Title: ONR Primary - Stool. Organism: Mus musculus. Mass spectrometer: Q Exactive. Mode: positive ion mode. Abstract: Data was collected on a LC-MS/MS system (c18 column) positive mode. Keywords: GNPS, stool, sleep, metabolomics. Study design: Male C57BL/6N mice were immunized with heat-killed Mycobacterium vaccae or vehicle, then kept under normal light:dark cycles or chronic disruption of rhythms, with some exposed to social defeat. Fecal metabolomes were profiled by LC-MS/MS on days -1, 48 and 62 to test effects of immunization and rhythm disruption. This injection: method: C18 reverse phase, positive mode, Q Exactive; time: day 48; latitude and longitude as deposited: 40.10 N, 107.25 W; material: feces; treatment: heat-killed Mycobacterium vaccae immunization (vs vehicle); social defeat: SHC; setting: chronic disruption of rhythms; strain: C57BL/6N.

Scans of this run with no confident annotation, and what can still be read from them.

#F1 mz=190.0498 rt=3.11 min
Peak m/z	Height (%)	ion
86.060	3
121.065	7
162.055	100	C9H8NO2+ loss of CO
162.092	6
163.058	2
190.050	74	C10H8NO3+ precursor
-> Tentatively Kynurenic acid, O=C(O)c1cc(=O)c2ccccc2[nH]1 (C10H7NO3, [M+H]+). Class: Quinolines and derivatives. Confidence 0.53.
Candidates for C10H7NO3 [M+H]+, with the chance of each: Kynurenic acid, O=C(O)c1cc(=O)c2ccccc2[nH]1 53%; 8-hydroxy-2-quinolinecarboxylic acid, O=C(O)c1ccc2cccc(O)c2n1 7%; other 40%

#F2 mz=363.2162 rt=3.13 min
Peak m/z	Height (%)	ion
57.053	3
57.995	3
74.977	3
91.912	5
105.070	15	C8H9+
144.849	3
147.117	40	C11H15+
193.122	100	C12H17O2+
194.126	4
243.089	4
363.219	37	C21H31O5+ precursor
-> Likely formula C21H30O5 ([M+H]+, ion C21H31O5+). Confidence 0.72.

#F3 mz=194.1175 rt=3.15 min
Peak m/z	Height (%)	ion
58.066	24	C3H8N+
91.912	2
107.049	2
135.044	64	C8H7O2+ loss of C3H9N
191.773	2
194.117	100	C11H16NO2+ precursor
-> Tentatively (4-carboxyphenyl)methyl-trimethylazanium, C[N+](C)(C)Cc1ccc(C(=O)O)cc1 (C11H16NO2, [M]+). Confidence 0.58.
Candidates for C11H16NO2 [M]+, with the chance of each: (4-carboxyphenyl)methyl-trimethylazanium, C[N+](C)(C)Cc1ccc(C(=O)O)cc1 58%; (3-carboxyphenyl)methyl-trimethylazanium, C[N+](C)(C)Cc1cccc(C(=O)O)c1 6%; other 36%

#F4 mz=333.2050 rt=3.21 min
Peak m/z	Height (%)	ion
69.037	5
84.081	7
105.070	13	C8H9+
137.096	8	C9H13O+
147.117	19	C11H15+
155.858	6
193.122	75	C12H17O2+
221.841	6
269.190	11	C19H25O+ loss of CH2O2 + H2O
287.199	11	C19H27O2+ loss of CH2O2
315.195	11	C20H27O3+ loss of H2O
333.206	100	C20H29O4+ precursor
-> [M+H]+ of C20H28O4; a weak lead is Marrubiin, CC1CC2OC(=O)C3(C)CCCC(C)(C23)C1(O)CCc1ccoc1 or something close to it. Confidence 0.53.
Candidates for C20H28O4 [M+H]+, with the chance of each: Marrubiin, CC1CC2OC(=O)C3(C)CCCC(C)(C23)C1(O)CCc1ccoc1 48%; CC1CCC2C3(C)CCCC2(OC3=O)C1(C)CCC1=CC(=O)OC1 23%; CC(=CC1CC(C)=CC(=O)O1)CCCC(C)C1=CC(=O)C(C)(C)O1 4%; other 25%

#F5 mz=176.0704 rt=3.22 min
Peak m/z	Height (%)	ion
77.887	2
91.054	3
95.086	3
95.907	3
105.070	4	C8H9+ loss of C2HNO2
117.033	3
119.086	11
130.065	100	C9H8N+ indolylmethyl (quinolinium)
133.101	11
145.028	10	C9H5O2+ loss of CH5N
147.117	4
157.102	3
176.071	16	C10H10NO2+ precursor
-> [M+H]+ of C10H9NO2, probably Indole-3-acetic acid, O=C(O)Cc1c[nH]c2ccccc12. Class: Indoles and derivatives. Confidence 0.74.
Candidates for C10H9NO2 [M+H]+, with the chance of each: Indole-3-acetic acid, O=C(O)Cc1c[nH]c2ccccc12 74%; other 26%

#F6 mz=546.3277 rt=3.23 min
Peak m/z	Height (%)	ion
63.976	5
69.070	5	C5H9+
70.065	41	C4H8N+
76.885	6
86.096	27	C5H12N+
116.107	6	C6H14NO+
120.081	9	C8H10N+
187.108	100	C8H15N2O3+
219.149	26	C13H19N2O+
433.877	7
512.959	7
521.050	7
-> Likely formula C28H43N5O6 ([M+H]+, ion C28H44N5O6+). Class: Polypeptides. Confidence 0.86.

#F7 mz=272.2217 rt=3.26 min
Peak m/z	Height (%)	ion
66.890	3
70.065	7	C4H8N+
95.049	8	C6H7O+
107.049	9	C7H7O+
123.044	39	C7H7O2+
139.039	6
153.019	5
179.033	20
222.186	5	C14H24NO+ loss of CH6O2
249.043	8
254.210	45	C15H28NO2+ loss of H2O
272.222	100	C15H30NO3+ precursor
-> Tentatively COC(=O)CCCCCCCC1CCC(O)C(C)N1 (C15H29NO3, [M+H]+). Confidence 0.67.
Candidates for C15H29NO3 [M+H]+, with the chance of each: COC(=O)CCCCCCCC1CCC(O)C(C)N1 67%; COC1CCC(CCC2NC(C)CCC2O)CC1O 3%; other 30%

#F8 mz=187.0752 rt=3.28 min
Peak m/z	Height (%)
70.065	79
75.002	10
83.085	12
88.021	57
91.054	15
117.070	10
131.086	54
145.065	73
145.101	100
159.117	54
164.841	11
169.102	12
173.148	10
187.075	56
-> Neutral losses: C2H2O to 145.065. By mass alone: 131.086 C10H11+, 117.070 C9H9+, 91.054 C7H7+, 70.065 C4H8N+. No formula scored well. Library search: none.

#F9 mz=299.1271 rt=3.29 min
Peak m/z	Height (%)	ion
55.039	19
105.071	27	C8H9+
107.049	53	C7H7O+
133.065	49	C9H9O+
145.101	30	C11H13+
195.210	33
219.913	27
225.168	26
253.195	100
263.107	90	C18H15O2+ loss of 2 H2O
281.117	55	C18H17O3+ loss of H2O
-> Composition C18H19O4+; not identified further. Class: Furanoid lignans. Confidence 1.00.

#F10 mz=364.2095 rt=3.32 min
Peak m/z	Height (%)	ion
64.962	4
69.086	5
90.914	6
142.934	5
251.126	9	C12H20NaO4+
346.200	43	C18H29NNaO4+ loss of H2O
364.211	100	C18H31NNaO5+ precursor
-> Ion formula probably C18H31NNaO5+. A better scan would help confirm this. Confidence 0.80.

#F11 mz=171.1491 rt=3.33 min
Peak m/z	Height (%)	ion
55.055	6	C4H7+
72.045	64	C3H6NO+ loss of C6H13N
83.086	9	C6H11+ loss of C3H8N2O
86.097	6	C5H12N+ loss of C4H7NO
89.071	69	C3H9N2O+ loss of C6H10
91.908	5
91.914	7
97.101	7	C7H13+ loss of C2H6N2O
110.107	5
129.070	6
130.966	8
143.086	12
148.977	28
156.094	7
171.149	100	C9H19N2O+ precursor
-> Tentatively 3-Cyclohexyl-1,1-dimethylurea, CN(C)C(=O)NC1CCCCC1 (C9H18N2O, [M+H]+). Confidence 0.54.
Candidates for C9H18N2O [M+H]+, with the chance of each: 3-Cyclohexyl-1,1-dimethylurea, CN(C)C(=O)NC1CCCCC1 54%; other 46%

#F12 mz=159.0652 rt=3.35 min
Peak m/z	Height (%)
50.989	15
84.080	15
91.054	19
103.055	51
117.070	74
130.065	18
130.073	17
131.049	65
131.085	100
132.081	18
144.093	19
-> By mass alone: 91.054 C7H7+. No formula scored well. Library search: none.

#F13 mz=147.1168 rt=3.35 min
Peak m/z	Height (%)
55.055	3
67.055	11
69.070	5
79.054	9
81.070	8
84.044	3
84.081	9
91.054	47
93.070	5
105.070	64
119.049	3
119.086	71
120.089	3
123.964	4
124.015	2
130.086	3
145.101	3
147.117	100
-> Neutral losses: C2H4 to 119.086, C3H6 to 105.070, C4H8 to 91.054, C5H8 to 79.054. By mass alone: 119.086 C9H11+, 105.070 C8H9+, 93.070 C7H9+, 91.054 C7H7+, 81.070 C6H9+, 79.054 C6H7+, 69.070 C5H9+, 67.055 C5H7+. No formula scored well. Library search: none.

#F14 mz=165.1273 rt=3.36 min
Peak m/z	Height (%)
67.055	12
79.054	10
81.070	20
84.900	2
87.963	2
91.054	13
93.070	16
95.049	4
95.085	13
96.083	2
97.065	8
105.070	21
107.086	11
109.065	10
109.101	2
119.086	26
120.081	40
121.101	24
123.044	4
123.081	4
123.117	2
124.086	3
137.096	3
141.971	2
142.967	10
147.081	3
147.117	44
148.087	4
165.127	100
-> Neutral losses: H2O to 147.117, C2H6O to 119.086, C4H8 to 109.065, C5H8 to 97.065. By mass alone: 147.117 C11H15+, 137.096 C9H13O+, 124.086 C6H10N3+, 123.117 C9H15+, 123.081 C8H11O+, 121.101 C9H13+, 120.081 C8H10N+, 119.086 C9H11+, 109.101 C8H13+, 109.065 C7H9O+, 107.086 C8H11+, 105.070 C8H9+, 97.065 C6H9O+, 95.085 C7H11+, 95.049 C6H7O+, 93.070 C7H9+, 91.054 C7H7+, 81.070 C6H9+, 79.054 C6H7+, 67.055 C5H7+. No formula scored well. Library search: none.

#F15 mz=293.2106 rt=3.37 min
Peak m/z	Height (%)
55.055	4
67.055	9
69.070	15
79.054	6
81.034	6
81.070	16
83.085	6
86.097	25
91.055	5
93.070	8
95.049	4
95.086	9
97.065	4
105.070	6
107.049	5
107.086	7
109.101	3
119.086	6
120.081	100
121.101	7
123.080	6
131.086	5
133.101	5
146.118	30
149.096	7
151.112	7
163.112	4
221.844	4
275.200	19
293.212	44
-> Neutral losses: H2O to 275.200. By mass alone: 151.112 C10H15O+, 149.096 C10H13O+, 123.080 C8H11O+, 121.101 C9H13+, 119.086 C9H11+, 107.086 C8H11+, 105.070 C8H9+, 95.086 C7H11+, 93.070 C7H9+, 86.097 C5H12N+, 83.085 C6H11+, 81.070 C6H9+, 81.034 C5H5O+, 79.054 C6H7+, 69.070 C5H9+, 67.055 C5H7+. No formula scored well. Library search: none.

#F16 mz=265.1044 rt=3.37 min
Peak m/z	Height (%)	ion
59.050	7	C3H7O+
83.049	9	C5H7O+
107.085	8	C8H11+
109.065	6	C7H9O+
117.070	7	C9H9+
119.085	6	C9H11+
123.045	5	C7H7O2+
123.080	27	C8H11O+
125.096	8	C8H13O+
135.081	7	C9H11O+
145.065	8	C10H9O+
149.060	9	C9H9O2+
151.076	27	C9H11O2+
159.081	7	C11H11O+
159.117	9
161.839	5
163.076	6	C10H11O2+
165.091	33	C10H13O2+
167.107	54	C10H15O2+ loss of C2H3NaO3
173.061	7	C11H9O2+ loss of CH9NaO3
173.133	9
175.112	21
177.127	8
183.118	8
201.090	6
201.127	53
204.147	7
205.122	11
217.035	7
219.138	53
229.122	14
247.133	64
265.104	100	C12H18NaO5+ precursor
-> Ion formula probably C12H18NaO5+. A better scan would help confirm this. Confidence 0.68.
